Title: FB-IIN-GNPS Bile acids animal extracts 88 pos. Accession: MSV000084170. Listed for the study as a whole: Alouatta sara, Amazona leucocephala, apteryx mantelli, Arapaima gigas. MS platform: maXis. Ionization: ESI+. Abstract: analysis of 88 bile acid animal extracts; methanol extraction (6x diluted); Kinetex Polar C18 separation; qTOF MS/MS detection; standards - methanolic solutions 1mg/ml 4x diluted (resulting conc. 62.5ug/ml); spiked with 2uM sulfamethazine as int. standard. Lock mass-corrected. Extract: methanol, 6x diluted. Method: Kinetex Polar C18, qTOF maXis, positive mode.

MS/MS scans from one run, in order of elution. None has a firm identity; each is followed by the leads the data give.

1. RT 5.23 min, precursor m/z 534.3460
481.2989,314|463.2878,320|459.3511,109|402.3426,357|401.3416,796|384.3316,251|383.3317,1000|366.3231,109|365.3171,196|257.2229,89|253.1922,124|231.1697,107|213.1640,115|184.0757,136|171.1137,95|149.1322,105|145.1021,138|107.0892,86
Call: Ion formula probably C27H52NO7S+. Another ion of the same compound would help confirm this.

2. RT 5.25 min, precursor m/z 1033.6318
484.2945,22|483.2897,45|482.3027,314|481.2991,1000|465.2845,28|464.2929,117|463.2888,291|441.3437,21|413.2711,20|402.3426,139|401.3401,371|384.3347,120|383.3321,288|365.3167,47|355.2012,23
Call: Ion formula probably C54H97O14S2+. Likely class: Steroids and steroid derivatives. Estimated probability 0.83.
Fragment ions: 383.3321 = C27H43O+; 401.3401 = C27H45O2+; 483.2897 = C33H39O3+

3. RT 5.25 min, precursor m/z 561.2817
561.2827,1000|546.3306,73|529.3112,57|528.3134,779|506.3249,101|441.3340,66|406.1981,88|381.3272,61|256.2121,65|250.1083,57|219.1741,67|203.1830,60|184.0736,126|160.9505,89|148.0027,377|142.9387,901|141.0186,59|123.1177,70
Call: Low-mass fragments fit 141.0186 C6H5O4+. No formula scored well. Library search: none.

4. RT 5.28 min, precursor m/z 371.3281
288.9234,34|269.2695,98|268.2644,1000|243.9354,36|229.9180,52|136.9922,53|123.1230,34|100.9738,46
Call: Ion formula probably C21H43N2O3+. This scan alone may not settle the call. Estimated probability 0.74.
Fragment ions: 268.2644 = C17H34NO+ loss of C4H9NO2

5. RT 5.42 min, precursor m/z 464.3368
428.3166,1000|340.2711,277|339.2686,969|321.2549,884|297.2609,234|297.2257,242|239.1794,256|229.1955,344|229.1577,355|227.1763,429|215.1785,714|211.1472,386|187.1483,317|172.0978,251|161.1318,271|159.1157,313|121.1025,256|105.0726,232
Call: [M+H]+ of C27H45NO5: Ala-DCA, CC(NC(=O)CCC(C)C1CCC2C3CCC4CC(O)CCC4(C)C3CC(O)C12C)C(=O)O, or an isomer much like it.

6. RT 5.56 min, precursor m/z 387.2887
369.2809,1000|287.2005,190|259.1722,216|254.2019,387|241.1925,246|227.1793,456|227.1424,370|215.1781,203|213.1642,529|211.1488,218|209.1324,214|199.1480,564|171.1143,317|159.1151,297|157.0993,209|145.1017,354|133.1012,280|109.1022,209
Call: Ion formula C25H39O3+; adduct and structure open.

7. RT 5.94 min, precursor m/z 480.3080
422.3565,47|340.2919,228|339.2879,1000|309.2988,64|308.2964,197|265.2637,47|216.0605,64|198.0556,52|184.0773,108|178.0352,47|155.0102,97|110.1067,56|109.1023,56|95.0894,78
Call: Ion formula C23H47NO7P+; adduct and structure open. This scan alone may not settle the call.

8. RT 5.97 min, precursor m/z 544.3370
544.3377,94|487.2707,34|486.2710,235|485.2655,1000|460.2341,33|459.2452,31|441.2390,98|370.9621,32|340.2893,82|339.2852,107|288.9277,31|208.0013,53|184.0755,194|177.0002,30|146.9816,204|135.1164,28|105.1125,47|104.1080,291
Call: Ion formula C26H52NNaO7P+; adduct and structure open.

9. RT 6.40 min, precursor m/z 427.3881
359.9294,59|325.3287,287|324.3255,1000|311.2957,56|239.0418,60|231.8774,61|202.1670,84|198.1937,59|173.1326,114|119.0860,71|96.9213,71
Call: Low-mass fragments fit 173.1326 C13H17+, 119.0860 C9H11+. Candidate ion formulas, none certain: C25H51N2O3+, score 0.27. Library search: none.

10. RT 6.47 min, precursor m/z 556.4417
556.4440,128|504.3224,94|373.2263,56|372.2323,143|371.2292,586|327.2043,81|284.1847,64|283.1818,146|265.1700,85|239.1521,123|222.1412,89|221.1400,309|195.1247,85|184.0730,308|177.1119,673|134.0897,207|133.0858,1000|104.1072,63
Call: Low-mass fragments fit 133.0858 C6H13O3+, 104.1072 C5H14NO+. Commonly read as 133.0858 (polyethylene glycol unit), though other structures fit. No formula scored well. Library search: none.

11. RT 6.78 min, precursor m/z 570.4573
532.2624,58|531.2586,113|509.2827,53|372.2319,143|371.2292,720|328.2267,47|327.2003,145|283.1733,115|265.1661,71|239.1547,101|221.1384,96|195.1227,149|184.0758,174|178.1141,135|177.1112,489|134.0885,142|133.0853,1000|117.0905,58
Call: Likely formula C29H60O9 ([M+NH4]+, ion C29H64NO9+). Likely class: Organooxygen compounds. Estimated probability 0.88.
Fragment ions: 117.0905 = C6H13O2+; 133.0853 = C6H13O3+; 177.1112 = C8H17O4+; 195.1227 = C8H19O5+; 221.1384 = C10H21O5+; 327.2003 = C14H31O8+
Ranked candidates for C29H60O9 [M+NH4]+: CCCCCCCCCCCC(C)OCCOCCOCCOCCOCCOCCOCCOCCO 0.27; CCCCCCCCCCCCCOCCOCCOCCOCCOCCOCCOCCOCCO 0.18; not listed 0.55

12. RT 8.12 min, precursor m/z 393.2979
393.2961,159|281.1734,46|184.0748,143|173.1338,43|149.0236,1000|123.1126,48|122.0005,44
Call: Ion formula probably C22H42NaO4+. This scan alone may not settle the call.

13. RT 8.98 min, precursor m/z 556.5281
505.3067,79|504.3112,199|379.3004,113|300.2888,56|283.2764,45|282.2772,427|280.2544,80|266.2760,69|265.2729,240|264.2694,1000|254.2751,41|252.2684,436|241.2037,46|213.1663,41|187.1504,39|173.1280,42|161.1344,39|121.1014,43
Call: A weak lead: Cer 34:0;O3, C34H69NO4, [M+H]+. Estimated probability 0.53.
Fragment ions: 121.1014 = C9H13+; 252.2684 = C17H34N+; 264.2694 = C18H34N+; 300.2888 = C18H38NO2+

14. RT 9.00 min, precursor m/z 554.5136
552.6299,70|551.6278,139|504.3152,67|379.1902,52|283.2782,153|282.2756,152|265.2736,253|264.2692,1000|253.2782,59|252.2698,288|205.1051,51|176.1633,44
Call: Likely formula C34H67NO4 ([M+H]+, ion C34H68NO4+). This scan alone may not settle the call. Estimated probability 0.91.
Fragment ions: 264.2692 = C18H34N+

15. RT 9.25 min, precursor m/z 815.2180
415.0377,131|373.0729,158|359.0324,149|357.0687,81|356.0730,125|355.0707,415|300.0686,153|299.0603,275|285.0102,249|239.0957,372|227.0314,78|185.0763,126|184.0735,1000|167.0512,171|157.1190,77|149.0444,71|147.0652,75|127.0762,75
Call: Low-mass fragments fit 149.0444 C5H9O5+, 147.0652 C6H11O4+. No formula scored well. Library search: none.
